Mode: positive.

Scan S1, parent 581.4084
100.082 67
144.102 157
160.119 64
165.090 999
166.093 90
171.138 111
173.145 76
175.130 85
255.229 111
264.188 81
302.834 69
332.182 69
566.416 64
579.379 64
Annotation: Fragments with one fitting formula: 171.138 C10H19O2+, 144.102 C7H14NO2+. Retention 8.8 min.

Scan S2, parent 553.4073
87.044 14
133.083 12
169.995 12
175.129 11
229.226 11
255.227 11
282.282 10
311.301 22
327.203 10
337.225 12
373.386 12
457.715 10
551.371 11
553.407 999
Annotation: Tentative composition C30H58NaO7+. This ion alone may not settle the call. Retention 8.8 min.

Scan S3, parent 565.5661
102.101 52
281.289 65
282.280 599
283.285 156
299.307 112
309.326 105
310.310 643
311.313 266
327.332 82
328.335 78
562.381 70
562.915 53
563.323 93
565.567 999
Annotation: Tentatively N-[2-(hexadecanoylamino)ethyl]octadecanamide, CCCCCCCCCCCCCCCCCC(=O)NCCNC(=O)CCCCCCCCCCCCCCC or a related isomer (C36H72N2O2, [M+H]+). A better scan would help confirm this. Retention 8.8 min.
Ranked candidates for C36H72N2O2 [M+H]+: N-[2-(hexadecanoylamino)ethyl]octadecanamide, CCCCCCCCCCCCCCCCCC(=O)NCCNC(=O)CCCCCCCCCCCCCCC 0.69; something else 0.31
Annotated peaks: 565.567: C36H73N2O2+ (precursor); 310.310: C20H40NO+; 309.326: C20H41N2+; 282.280: C18H36NO+

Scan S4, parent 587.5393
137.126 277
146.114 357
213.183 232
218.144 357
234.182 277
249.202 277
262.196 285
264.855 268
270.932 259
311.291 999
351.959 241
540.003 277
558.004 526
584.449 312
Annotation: Tentative composition C39H71O3+. Retention 9.0 min.

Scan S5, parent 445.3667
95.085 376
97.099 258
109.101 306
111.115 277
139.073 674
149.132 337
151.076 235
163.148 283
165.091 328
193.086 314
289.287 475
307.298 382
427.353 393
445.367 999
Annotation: The ion is C29H49O3+. A better scan would help confirm this. Retention 9.0 min.

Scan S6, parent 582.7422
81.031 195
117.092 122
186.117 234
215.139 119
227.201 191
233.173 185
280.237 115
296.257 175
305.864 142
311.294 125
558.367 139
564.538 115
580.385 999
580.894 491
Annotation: Fragments with one fitting formula: 117.092 C6H13O2+. Retention 9.1 min.

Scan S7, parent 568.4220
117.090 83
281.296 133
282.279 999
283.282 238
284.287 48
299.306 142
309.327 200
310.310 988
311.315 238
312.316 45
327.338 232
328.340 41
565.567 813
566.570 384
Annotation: Tentative composition C32H58NO7+. A better scan would help confirm this. Retention 9.1 min.

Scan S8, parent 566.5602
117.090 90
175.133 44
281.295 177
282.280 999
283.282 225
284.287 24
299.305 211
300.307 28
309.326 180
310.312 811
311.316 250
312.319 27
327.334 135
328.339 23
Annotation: Ranked ion formulas (unconfirmed): C35H72N3O2+ (64% of fragment height). Retention 9.1 min.

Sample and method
Species: Homo sapiens
MS platform: maXis
Study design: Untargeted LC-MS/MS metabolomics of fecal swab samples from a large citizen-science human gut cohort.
Material: feces
Extract: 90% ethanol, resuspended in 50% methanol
Clinical group: unhealthy (not otherwise specified)
Project: AmericanGut3K dataset
MassIVE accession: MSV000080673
